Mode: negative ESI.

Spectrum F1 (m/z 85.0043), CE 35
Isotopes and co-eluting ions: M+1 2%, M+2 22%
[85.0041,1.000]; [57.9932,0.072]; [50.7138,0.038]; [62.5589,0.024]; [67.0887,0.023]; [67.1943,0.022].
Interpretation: The ion is C2HN2O2-. A better scan would help confirm this. Retention 12.7 min.

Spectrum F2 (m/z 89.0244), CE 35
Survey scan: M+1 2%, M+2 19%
[89.0241,1.000] = precursor; [59.0135,0.084] = C2H3O2- (loss of CH2O); [71.0136,0.038] = C3H3O2- (loss of H2O); [72.5471,0.033]; [80.2199,0.026]; [82.3744,0.026]; [63.7945,0.025].
Interpretation: [M-H]- of C3H6O3; a weak lead is Glyceraldehyde, O=CC(O)CO or something close to it. (p = 0.53). Retention 12.7 min.
Ranked candidates for C3H6O3 [M-H]-: Lactic acid, CC(O)C(=O)O: 30%; Glyceraldehyde, O=CC(O)CO: 23%; something else: 47%

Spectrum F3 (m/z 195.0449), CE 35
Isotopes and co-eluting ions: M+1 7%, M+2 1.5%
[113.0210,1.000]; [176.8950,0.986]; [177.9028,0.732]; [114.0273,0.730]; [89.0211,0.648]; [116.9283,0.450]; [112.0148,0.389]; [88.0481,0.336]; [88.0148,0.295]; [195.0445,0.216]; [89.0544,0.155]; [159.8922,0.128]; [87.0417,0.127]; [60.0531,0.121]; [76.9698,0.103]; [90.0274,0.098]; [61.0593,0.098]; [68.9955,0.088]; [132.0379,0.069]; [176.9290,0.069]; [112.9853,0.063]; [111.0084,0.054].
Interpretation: Best ion formula, uncertain: C5H11N2O4S-. The call may need more than this one scan. Much of the strong signal is not assigned to this ion. Retention 12.7 min.

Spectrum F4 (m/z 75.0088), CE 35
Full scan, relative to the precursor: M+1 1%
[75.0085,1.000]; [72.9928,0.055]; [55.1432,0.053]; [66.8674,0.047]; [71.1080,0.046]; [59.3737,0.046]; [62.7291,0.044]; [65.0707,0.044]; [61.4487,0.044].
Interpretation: The ion is C2H3O3-. A better scan would help confirm this. Retention 12.7 min.

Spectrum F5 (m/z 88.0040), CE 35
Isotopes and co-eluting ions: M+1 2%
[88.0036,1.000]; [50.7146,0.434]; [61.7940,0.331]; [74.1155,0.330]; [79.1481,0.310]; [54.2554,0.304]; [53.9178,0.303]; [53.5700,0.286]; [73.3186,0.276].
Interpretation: The ion is C2H2NO3-. A better scan would help confirm this. Much of the strong signal is not assigned to this ion. Retention 12.7 min.

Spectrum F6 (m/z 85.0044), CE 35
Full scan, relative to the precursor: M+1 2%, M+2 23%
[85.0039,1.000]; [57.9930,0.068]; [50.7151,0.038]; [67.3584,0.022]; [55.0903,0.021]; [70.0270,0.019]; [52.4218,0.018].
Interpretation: The ion is C2HN2O2-. A better scan would help confirm this. Retention 12.7 min.

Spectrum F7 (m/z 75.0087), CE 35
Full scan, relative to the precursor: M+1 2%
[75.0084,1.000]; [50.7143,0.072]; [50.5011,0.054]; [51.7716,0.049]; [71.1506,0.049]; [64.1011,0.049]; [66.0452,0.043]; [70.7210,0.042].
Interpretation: The ion is C2H3O3-. A better scan would help confirm this. Retention 12.8 min.

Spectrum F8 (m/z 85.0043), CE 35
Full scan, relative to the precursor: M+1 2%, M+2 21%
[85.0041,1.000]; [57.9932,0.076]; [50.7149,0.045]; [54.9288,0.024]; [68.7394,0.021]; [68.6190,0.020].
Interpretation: C2HN2O2-; most likely C2H2N2O2 as [M-H]-. No structure assigned. Retention 12.8 min.

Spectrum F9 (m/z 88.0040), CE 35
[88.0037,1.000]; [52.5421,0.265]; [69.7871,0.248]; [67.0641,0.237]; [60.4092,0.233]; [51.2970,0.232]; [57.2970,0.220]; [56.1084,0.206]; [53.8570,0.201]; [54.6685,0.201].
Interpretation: The ion is C2H2NO3-. A better scan would help confirm this. Much of the strong signal is not assigned to this ion. Retention 12.9 min.

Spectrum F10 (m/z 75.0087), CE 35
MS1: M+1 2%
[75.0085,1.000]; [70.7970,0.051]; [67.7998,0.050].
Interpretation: The ion is C2H3O3-. A better scan would help confirm this. Retention 12.9 min.

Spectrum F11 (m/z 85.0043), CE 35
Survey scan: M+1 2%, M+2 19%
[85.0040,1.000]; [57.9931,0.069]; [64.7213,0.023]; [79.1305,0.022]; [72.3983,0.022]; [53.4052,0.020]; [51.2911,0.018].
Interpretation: The ion is C2HN2O2-. A better scan would help confirm this. Retention 13.0 min.

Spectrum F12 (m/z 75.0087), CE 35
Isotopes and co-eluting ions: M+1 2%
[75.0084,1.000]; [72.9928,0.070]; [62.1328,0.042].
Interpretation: The ion is C2H3O3-. A better scan would help confirm this. Retention 13.0 min.

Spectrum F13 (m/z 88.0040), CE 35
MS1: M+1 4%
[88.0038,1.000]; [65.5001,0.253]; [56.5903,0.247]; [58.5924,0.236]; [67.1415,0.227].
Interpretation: The ion is C2H2NO3-. A better scan would help confirm this. Retention 13.0 min.

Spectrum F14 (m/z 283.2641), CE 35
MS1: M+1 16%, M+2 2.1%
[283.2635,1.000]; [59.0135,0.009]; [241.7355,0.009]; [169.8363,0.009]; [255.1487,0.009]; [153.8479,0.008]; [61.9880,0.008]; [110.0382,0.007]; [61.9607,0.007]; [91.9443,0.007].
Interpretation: The ion is C18H35O2-. Retention 13.0 min.

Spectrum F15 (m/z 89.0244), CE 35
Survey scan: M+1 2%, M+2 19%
[89.0240,1.000] = precursor; [59.0135,0.086] = C2H3O2- (loss of CH2O); [80.0464,0.028]; [66.9584,0.025]; [76.8836,0.022].
Interpretation: C3H5O3-; most likely C3H6O3 as [M-H]-. No structure assigned. (p = 0.81). Retention 13.0 min.
Ranked candidates for C3H6O3 [M-H]-: 3-hydroxypropionic acid, O=C(O)CCO: 36%; 3-(hydroxymethyl)oxiran-2-ol, OCC1OC1O: 11%; Methoxyacetic acid, COCC(=O)O: 9%; something else: 44%

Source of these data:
Species: Homo sapiens
MS platform: Thermo Orbitrap Fusion Lumos Tribrid
Method: HILIC negative mode
Clinical group: leukemia
Material: pre-infusion CD19 CAR-T cells
This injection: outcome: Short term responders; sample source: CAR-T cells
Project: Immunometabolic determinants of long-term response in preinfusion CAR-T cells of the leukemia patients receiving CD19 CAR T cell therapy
